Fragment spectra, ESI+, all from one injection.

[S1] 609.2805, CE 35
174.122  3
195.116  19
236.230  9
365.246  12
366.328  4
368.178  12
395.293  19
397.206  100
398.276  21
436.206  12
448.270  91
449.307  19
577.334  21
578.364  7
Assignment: Tentatively Reserpine, COC(=O)C1C2CC3c4[nH]c5cc(OC)ccc5c4CCN3CC2CC(OC(=O)c2cc(OC)c(OC)c(OC)c2)C1OC (C33H40N2O9, [M+H]+). Confidence 0.56. Retention 277 s.
Peak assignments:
  449.307: C30H41O3+ loss of C3N2O6
  195.116: C15H15+
Ranked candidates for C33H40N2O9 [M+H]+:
  Reserpine, COC(=O)C1C2CC3c4[nH]c5cc(OC)ccc5c4CCN3CC2CC(OC(=O)c2cc(OC)c(OC)c(OC)c2)C1OC 56%
  Methoserpidine, COC(=O)C1C2CC3c4[nH]c5ccc(OC)cc5c4CCN3CC2CC(OC(=O)c2cc(OC)c(OC)c(OC)c2)C1OC 6%
  something else 38%

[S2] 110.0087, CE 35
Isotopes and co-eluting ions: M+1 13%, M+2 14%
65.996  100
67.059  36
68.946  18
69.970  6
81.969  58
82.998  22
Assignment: Likely inorganic or metal-containing ion. A better scan would help confirm this. Confidence 0.77. Retention 288 s.

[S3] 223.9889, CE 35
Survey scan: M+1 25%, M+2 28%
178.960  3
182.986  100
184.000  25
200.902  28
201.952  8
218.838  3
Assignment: Likely inorganic or metal-containing ion. A better scan would help confirm this. Confidence 0.78. Retention 289 s.

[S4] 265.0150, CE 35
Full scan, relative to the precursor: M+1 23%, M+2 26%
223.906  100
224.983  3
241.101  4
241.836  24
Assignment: Likely inorganic or metal-containing ion. Confidence 0.65. Retention 291 s.

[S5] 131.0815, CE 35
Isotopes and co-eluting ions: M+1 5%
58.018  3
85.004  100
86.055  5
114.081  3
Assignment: The ion is C5H11N2O2+. A better scan would help confirm this. Much of the strong signal is not assigned to this ion. Retention 314 s.

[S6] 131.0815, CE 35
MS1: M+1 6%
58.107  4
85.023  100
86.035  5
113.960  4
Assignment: Best ion formula, uncertain: C5H11N2O2+. A better scan would help confirm this. Much of the strong signal is not assigned to this ion. Retention 315 s.

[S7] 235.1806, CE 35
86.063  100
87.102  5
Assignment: Best ion formula, uncertain: C14H23N2O+. Much of the strong signal is not assigned to this ion. Retention 322 s.

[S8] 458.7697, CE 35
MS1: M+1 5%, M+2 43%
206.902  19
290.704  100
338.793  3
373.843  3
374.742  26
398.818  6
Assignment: Likely inorganic or metal-containing ion. Confidence 0.65. Retention 331 s.

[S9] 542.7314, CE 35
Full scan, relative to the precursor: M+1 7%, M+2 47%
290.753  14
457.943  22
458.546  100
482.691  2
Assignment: Likely inorganic or metal-containing ion. Confidence 0.80. Retention 332 s.

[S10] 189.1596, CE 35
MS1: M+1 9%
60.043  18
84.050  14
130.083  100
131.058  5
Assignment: Best ion formula, uncertain: C9H21N2O2+. A better scan would help confirm this. Much of the strong signal is not assigned to this ion. Retention 335 s.

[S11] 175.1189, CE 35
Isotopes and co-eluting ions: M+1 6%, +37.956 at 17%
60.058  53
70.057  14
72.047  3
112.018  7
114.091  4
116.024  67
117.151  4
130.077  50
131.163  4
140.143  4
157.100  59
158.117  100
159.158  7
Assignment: Best ion formula, uncertain: C6H15N4O2+. A better scan would help confirm this. Much of the strong signal is not assigned to this ion. Retention 336 s.

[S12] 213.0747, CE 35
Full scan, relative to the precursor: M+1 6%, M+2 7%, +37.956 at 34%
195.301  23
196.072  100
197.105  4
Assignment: [M+K]+ of C6H14N4O2; a weak lead is Arginine, NC(N)=NCCCC(N)C(=O)O or something close to it. This ion alone may not settle the call. Confidence 0.53. Retention 337 s.

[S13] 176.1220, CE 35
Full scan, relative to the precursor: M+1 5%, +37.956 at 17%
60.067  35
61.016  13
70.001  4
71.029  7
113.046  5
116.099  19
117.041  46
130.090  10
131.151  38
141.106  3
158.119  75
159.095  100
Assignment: Best ion formula, uncertain: C6H15N4O2+. What was isolated is the M+1 isotope of that ion. Retention 337 s.

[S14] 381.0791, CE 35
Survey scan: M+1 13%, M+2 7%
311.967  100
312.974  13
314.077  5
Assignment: Likely inorganic or metal-containing ion. Confidence 0.65. Retention 342 s.

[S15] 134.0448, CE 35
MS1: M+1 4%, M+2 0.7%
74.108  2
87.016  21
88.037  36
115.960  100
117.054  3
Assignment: Best ion formula, uncertain: C4H8NO4+. Much of the strong signal is not assigned to this ion. Retention 348 s.

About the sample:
Source given for the study: Cucurbita maxima
Mass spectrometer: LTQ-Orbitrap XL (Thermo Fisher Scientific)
This injection: isolate: KDRI2022_SE67_CM0001; treatment: raw; organism: Cucurbita maxima; tissue: fruit
Dataset: LC-MS analysis of boiled squash
Repository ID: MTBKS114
